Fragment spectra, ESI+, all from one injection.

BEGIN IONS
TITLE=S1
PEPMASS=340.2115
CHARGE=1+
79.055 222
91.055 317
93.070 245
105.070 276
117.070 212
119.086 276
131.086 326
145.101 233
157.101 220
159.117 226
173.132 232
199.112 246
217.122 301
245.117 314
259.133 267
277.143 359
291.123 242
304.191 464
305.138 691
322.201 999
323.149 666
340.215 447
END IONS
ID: Ion formula probably C18H30NO5+. Eluted at 6.3 min.
Peaks:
340.215: C18H30NO5+ precursor
322.201: C18H28NO4+
304.191: C18H26NO3+
277.143: C16H21O4+
259.133: C16H19O3+
245.117: C15H17O3+
173.132: C13H17+
159.117: C12H15+
157.101: C12H13+
145.101: C11H13+
131.086: C10H11+
119.086: C9H11+
117.070: C9H9+
105.070: C8H9+
93.070: C7H9+
91.055: C7H7+
79.055: C6H7+

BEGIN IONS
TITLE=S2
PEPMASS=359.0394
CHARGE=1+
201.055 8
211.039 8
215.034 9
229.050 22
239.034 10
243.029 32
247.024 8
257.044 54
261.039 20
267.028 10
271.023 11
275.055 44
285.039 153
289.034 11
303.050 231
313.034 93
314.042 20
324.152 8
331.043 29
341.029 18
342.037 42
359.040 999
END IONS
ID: Ion C17H11O9+, likely [M+H]+ of C17H10O9; structure open. Eluted at 6.3 min.
Peaks:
359.040: C17H11O9+ precursor
342.037: C17H10O8+•
341.029: C17H9O8+
313.034: C16H9O7+
303.050: C15H11O7+
289.034: C14H9O7+
285.039: C15H9O6+
275.055: C14H11O6+
257.044: C14H9O5+
243.029: C13H7O5+
229.050: C13H9O4+

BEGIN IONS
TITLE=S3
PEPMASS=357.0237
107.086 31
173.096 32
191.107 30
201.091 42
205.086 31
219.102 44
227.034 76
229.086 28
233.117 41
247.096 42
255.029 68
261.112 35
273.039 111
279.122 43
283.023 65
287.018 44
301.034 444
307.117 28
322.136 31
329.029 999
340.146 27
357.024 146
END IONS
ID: Ion C17H9O9+, likely [M+H]+ of C17H8O9; structure open. Eluted at 6.3 min.
Peaks:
357.024: C17H9O9+ precursor
329.029: C16H9O8+
301.034: C15H9O7+
273.039: C14H9O6+
227.034: C13H7O4+

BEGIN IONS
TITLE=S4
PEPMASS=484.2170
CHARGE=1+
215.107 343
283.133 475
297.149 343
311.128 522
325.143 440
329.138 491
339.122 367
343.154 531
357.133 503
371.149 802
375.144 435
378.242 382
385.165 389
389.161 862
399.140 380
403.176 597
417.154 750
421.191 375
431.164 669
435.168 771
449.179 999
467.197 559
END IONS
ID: Ion C23H34NO10+, likely [M+NH4]+ of C23H30O10; structure open. Eluted at 6.3 min.
Peaks:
417.154: C22H25O8+
403.176: C22H27O7+
389.161: C21H25O7+
385.165: C22H25O6+
375.144: C20H23O7+
371.149: C21H23O6+
357.133: C20H21O6+
343.154: C20H23O5+
215.107: C14H15O2+

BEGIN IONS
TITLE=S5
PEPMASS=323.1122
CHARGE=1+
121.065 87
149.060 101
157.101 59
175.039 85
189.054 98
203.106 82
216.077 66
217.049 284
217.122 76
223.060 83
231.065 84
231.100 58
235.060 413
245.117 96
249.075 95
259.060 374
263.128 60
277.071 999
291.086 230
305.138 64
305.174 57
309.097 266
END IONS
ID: Ion C16H19O7+, likely [M+H]+ of C16H18O7; structure open. Eluted at 6.3 min.
Peaks:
291.086: C15H15O6+
277.071: C14H13O6+
259.060: C14H11O5+
249.075: C13H13O5+
245.117: C15H17O3+
235.060: C12H11O5+
231.065: C13H11O4+
223.060: C11H11O5+
217.122: C14H17O2+
217.049: C12H9O4+
203.106: C13H15O2+
189.054: C11H9O3+
175.039: C10H7O3+
157.101: C12H13+
149.060: C9H9O2+
121.065: C8H9O+

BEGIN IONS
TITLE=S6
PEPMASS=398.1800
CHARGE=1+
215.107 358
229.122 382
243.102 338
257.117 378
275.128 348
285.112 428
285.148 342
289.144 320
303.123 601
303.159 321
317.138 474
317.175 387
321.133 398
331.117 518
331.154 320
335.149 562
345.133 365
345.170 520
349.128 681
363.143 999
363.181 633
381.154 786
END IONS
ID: The ion is C19H28NO8+. Eluted at 6.4 min.
Peaks:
381.154: C19H25O8+
349.128: C18H21O7+
335.149: C18H23O6+
331.117: C18H19O6+
321.133: C17H21O6+
317.138: C18H21O5+
303.159: C18H23O4+
303.123: C17H19O5+
289.144: C17H21O4+
285.148: C18H21O3+
285.112: C17H17O4+
275.128: C16H19O4+
257.117: C16H17O3+
229.122: C15H17O2+
215.107: C14H15O2+

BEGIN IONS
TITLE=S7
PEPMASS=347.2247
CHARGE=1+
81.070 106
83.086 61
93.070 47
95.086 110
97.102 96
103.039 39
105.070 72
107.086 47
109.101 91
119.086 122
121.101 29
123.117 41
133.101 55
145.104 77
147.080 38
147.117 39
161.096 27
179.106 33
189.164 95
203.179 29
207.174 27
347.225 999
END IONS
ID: Small ions: 147.117 C11H15+, 147.080 C10H11O+, 133.101 C10H13+, 123.117 C9H15+, 121.101 C9H13+, 119.086 C9H11+, 109.101 C8H13+, 107.086 C8H11+, 105.070 C8H9+, 103.039 C4H7O3+, 97.102 C7H13+, 95.086 C7H11+, 93.070 C7H9+, 83.086 C6H11+, 81.070 C6H9+. Candidate ion formulas, none certain: C18H35O4S+ 0.46; C21H32ClN2+ 0.14. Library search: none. Eluted at 6.4 min.

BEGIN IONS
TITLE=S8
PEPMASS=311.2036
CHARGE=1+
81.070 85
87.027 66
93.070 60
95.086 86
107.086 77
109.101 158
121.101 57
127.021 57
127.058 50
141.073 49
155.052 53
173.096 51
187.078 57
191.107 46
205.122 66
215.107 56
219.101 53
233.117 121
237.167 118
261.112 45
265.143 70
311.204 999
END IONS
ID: Small ions: 121.101 C9H13+, 109.101 C8H13+, 107.086 C8H11+, 95.086 C7H11+, 93.070 C7H9+, 81.070 C6H9+. No formula scored well. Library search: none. Eluted at 6.4 min.

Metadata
Source given for the study: environmental samples
MS platform: Q Exactive
Study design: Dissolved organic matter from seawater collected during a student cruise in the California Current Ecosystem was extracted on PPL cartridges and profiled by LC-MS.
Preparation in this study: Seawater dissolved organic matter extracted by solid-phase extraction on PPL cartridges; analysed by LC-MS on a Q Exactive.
Extract: solid-phase extraction, PPL cartridge
Material: seawater dissolved organic matter
Setting: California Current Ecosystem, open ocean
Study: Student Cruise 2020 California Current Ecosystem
